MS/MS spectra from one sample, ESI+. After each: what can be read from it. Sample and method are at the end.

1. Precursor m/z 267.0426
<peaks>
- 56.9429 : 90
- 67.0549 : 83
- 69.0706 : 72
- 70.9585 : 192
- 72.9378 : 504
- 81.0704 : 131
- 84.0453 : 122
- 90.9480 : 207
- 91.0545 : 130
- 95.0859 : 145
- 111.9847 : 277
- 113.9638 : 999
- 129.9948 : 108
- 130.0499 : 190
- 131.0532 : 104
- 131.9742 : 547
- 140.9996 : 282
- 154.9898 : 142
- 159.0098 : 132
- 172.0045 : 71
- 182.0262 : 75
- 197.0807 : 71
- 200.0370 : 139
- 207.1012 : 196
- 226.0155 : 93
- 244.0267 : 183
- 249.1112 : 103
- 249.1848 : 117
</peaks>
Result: Likely inorganic or metal-containing ion. A better scan would help confirm this. Observed at 326 s.

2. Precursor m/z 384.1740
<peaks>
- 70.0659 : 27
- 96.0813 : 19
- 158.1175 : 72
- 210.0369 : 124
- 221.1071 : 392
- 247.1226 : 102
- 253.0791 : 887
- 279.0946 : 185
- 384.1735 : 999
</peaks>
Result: [M+H]+ of C21H25N3O2S: Quetiapine, OCCOCCN1CCN(C2=Nc3ccccc3Sc3ccccc32)CC1. Observed at 334 s.

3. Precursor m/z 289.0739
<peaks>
- 57.0705 : 26
- 79.1129 : 25
- 85.0290 : 245 (C4H5O2+)
- 86.0322 : 81
- 89.0289 : 22
- 89.0685 : 22
- 105.0338 : 241 (C7H5O+ benzoyl)
- 111.9956 : 86 (C5H3ClN+)
- 140.1429 : 35
- 154.0054 : 465 (C7H5ClNO+)
- 199.0216 : 34
- 200.0292 : 40
- 232.0522 : 999 (C13H11ClNO+ loss of C2H3NO)
- 289.0731 : 209 (C15H14ClN2O2+ precursor)
</peaks>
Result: [M+H]+ of C15H13ClN2O2, probably 2-amino-N-(2-benzoyl-4-chlorophenyl)acetamide, NCC(=O)Nc1ccc(Cl)cc1C(=O)c1ccccc1. Observed at 335 s.
Chance of each structure for C15H13ClN2O2 [M+H]+: 2-amino-N-(2-benzoyl-4-chlorophenyl)acetamide, NCC(=O)Nc1ccc(Cl)cc1C(=O)c1ccccc1 71% | none of these 29%

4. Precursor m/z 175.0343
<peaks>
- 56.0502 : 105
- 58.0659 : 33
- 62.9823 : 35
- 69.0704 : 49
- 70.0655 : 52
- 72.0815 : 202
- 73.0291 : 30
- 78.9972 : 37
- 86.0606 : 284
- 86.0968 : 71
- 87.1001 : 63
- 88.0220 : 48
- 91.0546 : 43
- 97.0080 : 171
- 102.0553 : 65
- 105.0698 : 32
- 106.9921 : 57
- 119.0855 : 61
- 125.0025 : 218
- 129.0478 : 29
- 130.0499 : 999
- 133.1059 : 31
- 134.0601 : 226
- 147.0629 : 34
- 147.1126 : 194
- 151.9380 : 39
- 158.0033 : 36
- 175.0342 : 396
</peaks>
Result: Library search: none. Formula: undetermined. Observed at 325 s.

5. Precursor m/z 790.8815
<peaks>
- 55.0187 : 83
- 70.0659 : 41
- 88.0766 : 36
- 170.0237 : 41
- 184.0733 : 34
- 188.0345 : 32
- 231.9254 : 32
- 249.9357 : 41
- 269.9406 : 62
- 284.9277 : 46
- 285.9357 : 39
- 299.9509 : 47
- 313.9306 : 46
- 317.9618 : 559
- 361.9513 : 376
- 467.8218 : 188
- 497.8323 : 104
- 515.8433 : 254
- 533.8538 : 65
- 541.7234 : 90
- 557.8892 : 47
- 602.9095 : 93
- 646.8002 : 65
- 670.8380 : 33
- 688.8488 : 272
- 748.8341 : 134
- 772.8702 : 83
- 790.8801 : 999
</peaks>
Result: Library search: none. Formula: undetermined. Fragments with one fitting formula: 70.0659 C4H8N+. Observed at 327 s.

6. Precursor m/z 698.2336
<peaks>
- 70.0294 : 28
- 70.0658 : 44 (C4H8N+)
- 75.0269 : 25
- 87.0268 : 61 (C4H7S+)
- 91.0547 : 34
- 106.0655 : 48 (C7H8N+)
- 114.0374 : 210 (C5H8NS+)
- 115.0503 : 110 (C4H7N2O2+)
- 116.0708 : 20
- 118.0654 : 50 (C8H8N+)
- 128.0530 : 30
- 132.0444 : 186 (C8H6NO+)
- 143.0815 : 999 (C6H11N2O2+)
- 146.0600 : 51 (C9H8NO+)
- 160.0426 : 432 (C6H10NO2S+)
- 173.0711 : 59 (C10H9N2O+)
- 174.0574 : 27
- 201.0655 : 64
- 213.0654 : 38
- 218.0264 : 20
- 259.0706 : 73
- 333.0898 : 83 (C7H17N4O11+)
- 521.1876 : 132 (C27H29N4O5S+)
- 536.1829 : 23
- 538.1489 : 81
- 556.1551 : 22
- 680.2224 : 702
- 698.2321 : 202 (C29H40N5O13S+ precursor)
</peaks>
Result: Tentative composition C29H40N5O13S+. Observed at 334 s.

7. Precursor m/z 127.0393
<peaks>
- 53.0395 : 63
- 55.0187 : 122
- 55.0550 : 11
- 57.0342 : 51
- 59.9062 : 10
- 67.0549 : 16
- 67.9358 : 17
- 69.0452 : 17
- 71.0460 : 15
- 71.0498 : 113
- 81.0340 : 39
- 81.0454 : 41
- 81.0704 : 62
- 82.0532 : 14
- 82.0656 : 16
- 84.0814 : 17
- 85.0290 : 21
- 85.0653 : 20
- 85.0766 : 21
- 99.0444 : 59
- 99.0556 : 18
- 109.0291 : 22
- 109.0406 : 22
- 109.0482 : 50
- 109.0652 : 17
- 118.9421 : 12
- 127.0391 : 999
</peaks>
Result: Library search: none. Formula: undetermined. Losses from the precursor: H2O to 109.0291, CO to 99.0444, CH2O2 to 81.0340, C2H2O3 to 53.0395. Fragments with one fitting formula: 109.0291 C6H5O2+, 99.0444 C5H7O2+, 85.0290 C4H5O2+, 81.0454 C4H5N2+, 81.0340 C5H5O+, 71.0498 C4H7O+, 69.0452 C3H5N2+, 67.0549 C5H7+, 57.0342 C3H5O+. Observed at 328 s.

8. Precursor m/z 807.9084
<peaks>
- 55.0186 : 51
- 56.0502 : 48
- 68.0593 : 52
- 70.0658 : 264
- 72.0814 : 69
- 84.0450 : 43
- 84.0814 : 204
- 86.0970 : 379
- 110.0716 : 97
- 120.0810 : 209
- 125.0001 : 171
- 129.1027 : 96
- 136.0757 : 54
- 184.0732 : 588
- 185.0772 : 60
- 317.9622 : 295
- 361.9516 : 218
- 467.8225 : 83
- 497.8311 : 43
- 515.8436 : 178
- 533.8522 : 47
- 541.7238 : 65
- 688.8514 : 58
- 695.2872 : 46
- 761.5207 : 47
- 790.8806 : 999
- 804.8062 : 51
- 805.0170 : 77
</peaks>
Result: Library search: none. Formula: undetermined. Fragments with one fitting formula: 136.0757 C8H10NO+, 129.1027 C6H13N2O+, 120.0810 C8H10N+, 110.0716 C5H8N3+, 86.0970 C5H12N+, 84.0814 C5H10N+, 72.0814 C4H10N+, 70.0658 C4H8N+. Often a marker: 120.0810 (phenylalanine immonium), 84.0814 (lysine or pipecolate immonium), 70.0658 (proline immonium); isomers are possible. Observed at 329 s.

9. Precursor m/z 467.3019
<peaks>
- 91.0547 : 31
- 117.0702 : 63 (C9H9+)
- 120.0809 : 56 (C8H10N+)
- 155.1178 : 999 (C8H15N2O+)
- 183.1127 : 184 (C9H15N2O2+)
- 250.1586 : 125
- 268.1693 : 168 (C16H20N4+•)
- 285.1958 : 289
- 467.3012 : 511 (C27H39N4O3+ precursor)
</peaks>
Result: Tentatively CC(C)C(C(=O)NC(Cc1ccccc1)CC(O)C(N)Cc1ccccc1)N1CCCNC1=O (C27H38N4O3, [M+H]+). Class: Carboxylic acids and derivatives. Observed at 330 s.
Chance of each structure for C27H38N4O3 [M+H]+: CC(C)C(C(=O)NC(Cc1ccccc1)CC(O)C(N)Cc1ccccc1)N1CCCNC1=O 56% | none of these 44%

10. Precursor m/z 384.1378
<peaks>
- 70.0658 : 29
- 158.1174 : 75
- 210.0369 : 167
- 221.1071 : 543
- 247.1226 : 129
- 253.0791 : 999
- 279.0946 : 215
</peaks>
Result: The ion is C20H22N3O3S+. A better scan would help confirm this. Observed at 332 s.

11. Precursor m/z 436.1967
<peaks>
- 56.0503 : 73 (C3H6N+)
- 58.0659 : 40 (C3H8N+)
- 71.0136 : 19 (C3H3O2+)
- 72.0451 : 12
- 72.0815 : 60 (C4H10N+)
- 73.0291 : 28 (C3H5O2+)
- 74.0607 : 60 (C3H8NO+)
- 85.0290 : 50 (C4H5O2+)
- 86.0970 : 25 (C5H12N+)
- 95.0132 : 13
- 98.0969 : 101 (C6H12N+)
- 100.1125 : 13
- 101.0236 : 15
- 113.0236 : 21 (C5H5O3+)
- 116.1072 : 107 (C6H14NO+)
- 129.0697 : 13
- 131.0340 : 12
- 141.0181 : 27 (C6H5O4+)
- 141.0698 : 19 (C11H9+)
- 153.0696 : 13
- 155.0854 : 79 (C12H11+)
- 157.0647 : 48 (C11H9O+)
- 165.0698 : 23 (C13H9+)
- 183.0803 : 145 (C13H11O+)
- 218.1167 : 19
- 260.1642 : 414
- 302.1754 : 11
- 436.1960 : 999 (C22H30NO8+ precursor)
</peaks>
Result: The ion is C22H30NO8+. Observed at 329 s.

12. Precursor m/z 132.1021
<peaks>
- 69.0707 : 56 (C5H9+ loss of CH5NO2)
- 86.0970 : 999 (C5H12N+ loss of CH2O2)
- 104.0498 : 42
- 132.1019 : 37 (C6H14NO2+ precursor)
</peaks>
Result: Tentatively Isoleucine, CCC(C)C(N)C(=O)O or a related isomer (C6H13NO2, [M+H]+). Class: Carboxylic acids and derivatives. Observed at 326 s.
Chance of each structure for C6H13NO2 [M+H]+: Isoleucine, CCC(C)C(N)C(=O)O 53% | Leucine, CC(C)CC(N)C(=O)O 9% | Norleucine, CCCCC(N)C(=O)O 3% | none of these 35%

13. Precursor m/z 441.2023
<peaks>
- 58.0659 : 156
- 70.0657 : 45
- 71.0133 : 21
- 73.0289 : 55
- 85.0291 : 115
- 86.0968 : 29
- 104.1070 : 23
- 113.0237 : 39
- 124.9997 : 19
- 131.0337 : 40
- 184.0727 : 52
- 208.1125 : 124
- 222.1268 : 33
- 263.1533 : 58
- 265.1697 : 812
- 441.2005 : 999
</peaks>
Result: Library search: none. Formula: undetermined. Fragments with one fitting formula: 85.0291 C4H5O2+, 73.0289 C3H5O2+, 70.0657 C4H8N+. Observed at 336 s.

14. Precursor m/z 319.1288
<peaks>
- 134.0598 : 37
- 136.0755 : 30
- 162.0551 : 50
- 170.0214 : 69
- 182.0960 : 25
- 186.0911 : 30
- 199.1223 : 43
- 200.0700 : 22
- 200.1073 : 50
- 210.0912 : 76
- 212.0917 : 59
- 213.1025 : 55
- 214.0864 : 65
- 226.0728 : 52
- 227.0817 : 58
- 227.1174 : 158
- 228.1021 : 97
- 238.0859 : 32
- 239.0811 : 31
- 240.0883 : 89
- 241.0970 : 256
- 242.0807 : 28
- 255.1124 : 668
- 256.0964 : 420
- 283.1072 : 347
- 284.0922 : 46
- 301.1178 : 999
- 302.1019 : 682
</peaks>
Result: The ion is C16H19N2O5+. Observed at 333 s.

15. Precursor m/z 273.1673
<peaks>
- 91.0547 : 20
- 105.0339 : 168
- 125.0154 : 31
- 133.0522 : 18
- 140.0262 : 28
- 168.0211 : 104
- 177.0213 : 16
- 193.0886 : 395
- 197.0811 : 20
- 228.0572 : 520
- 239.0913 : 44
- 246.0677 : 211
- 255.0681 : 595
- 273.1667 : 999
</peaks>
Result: The ion is C12H26NaO5+. Another ion of the same compound would help confirm this. Observed at 331 s.

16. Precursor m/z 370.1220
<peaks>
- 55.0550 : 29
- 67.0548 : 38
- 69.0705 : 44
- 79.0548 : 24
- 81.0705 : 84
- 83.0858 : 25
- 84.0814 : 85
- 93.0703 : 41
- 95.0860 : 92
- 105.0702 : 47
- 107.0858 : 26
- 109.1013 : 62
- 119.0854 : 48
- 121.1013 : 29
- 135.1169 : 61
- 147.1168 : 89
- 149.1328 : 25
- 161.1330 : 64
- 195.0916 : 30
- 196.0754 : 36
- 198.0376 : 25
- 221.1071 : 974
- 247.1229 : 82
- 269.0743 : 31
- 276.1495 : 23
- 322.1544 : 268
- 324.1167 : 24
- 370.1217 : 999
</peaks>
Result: Likely formula C19H19N3O3S ([M+H]+, ion C19H20N3O3S+). Observed at 328 s.

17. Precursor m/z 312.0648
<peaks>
- 65.0393 : 176 (C5H5+)
- 69.0129 : 29
- 70.0657 : 35 (C4H8N+)
- 86.0604 : 56 (C4H8NO+)
- 92.0500 : 33 (C6H6N+)
- 93.0340 : 113 (C6H5O+)
- 93.0577 : 70 (C6H7N+•)
- 108.0447 : 282 (C6H6NO+)
- 115.0509 : 33 (C4H7N2O2+)
- 119.0730 : 149 (C8H9N+•)
- 123.0553 : 27 (C6H7N2O+)
- 134.0600 : 453 (C8H8NO+)
- 136.0756 : 101 (C8H10NO+)
- 146.0608 : 32 (C9H8NO+)
- 146.0714 : 44 (C8H8N3+)
- 147.0790 : 35
- 150.0540 : 40
- 156.0111 : 38 (C6H6NO2S+)
- 160.0869 : 98 (C9H10N3+)
- 161.0713 : 36 (C9H9N2O+)
- 161.0836 : 132 (C10H11NO+•)
- 162.0668 : 40 (C8H8N3O+)
- 198.0217 : 269 (C8H8NO3S+)
- 202.0973 : 50 (C11H12N3O+)
- 221.1073 : 78
- 264.1491 : 74
- 294.0541 : 86
- 312.0646 : 999 (C12H14N3O5S+ precursor)
</peaks>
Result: Tentatively N4-acetyl-5-hydroxysulfamethoxazole*, CC(=O)Nc1ccc(S(=O)(=O)Nc2cc(CO)on2)cc1 (C12H13N3O5S, [M+H]+). Observed at 325 s.
Chance of each structure for C12H13N3O5S [M+H]+: N4-acetyl-5-hydroxysulfamethoxazole*, CC(=O)Nc1ccc(S(=O)(=O)Nc2cc(CO)on2)cc1 62% | none of these 38%

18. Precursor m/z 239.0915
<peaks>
- 55.0186 : 51 (C3H3O+)
- 69.0342 : 25
- 79.0549 : 25
- 91.0548 : 36
- 93.0704 : 38
- 105.0702 : 46 (C8H9+)
- 119.0494 : 25
- 119.0858 : 33
- 133.0649 : 51 (C9H9O+)
- 147.0803 : 62 (C10H11O+ loss of C2H4O4)
- 149.0964 : 24
- 151.0388 : 21
- 161.0598 : 25
- 165.0546 : 127 (C9H9O3+ loss of C3H6O2)
- 175.0753 : 54 (C11H11O2+ loss of CH2O2 + H2O)
- 179.0702 : 953 (C10H11O3+ loss of C2H4O2)
- 193.0859 : 999 (C11H13O3+ loss of CH2O2)
- 221.0807 : 156 (C12H13O4+ loss of H2O)
- 239.0912 : 579 (C12H15O5+ precursor)
</peaks>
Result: Likely formula C12H14O5 ([M+H]+, ion C12H15O5+). Observed at 330 s.
Chance of each structure for C12H14O5 [M+H]+: 3-carboxy-4-methyl-5-propylene-2-furanpropanoic acid, CC=Cc1oc(CCC(=O)O)c(C(=O)O)c1C 40% | 3,4-dimethyl-5-carboxyethyl-2-furanacrylic acid, Cc1c(C=CC(=O)O)oc(CCC(=O)O)c1C 5% | none of these 55%

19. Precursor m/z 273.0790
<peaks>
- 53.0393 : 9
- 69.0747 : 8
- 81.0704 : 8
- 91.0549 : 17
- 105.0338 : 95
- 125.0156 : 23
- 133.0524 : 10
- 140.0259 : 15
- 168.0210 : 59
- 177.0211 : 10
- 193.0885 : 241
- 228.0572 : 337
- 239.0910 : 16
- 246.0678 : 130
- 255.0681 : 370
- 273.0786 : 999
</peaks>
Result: Likely formula C15H13ClN2O ([M+H]+, ion C15H14ClN2O+). Observed at 331 s.

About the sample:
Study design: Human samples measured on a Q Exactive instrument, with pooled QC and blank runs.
Method: Q Exactive
Run type: pooled QC
Study: data grenoble-08-06-2020-blabla
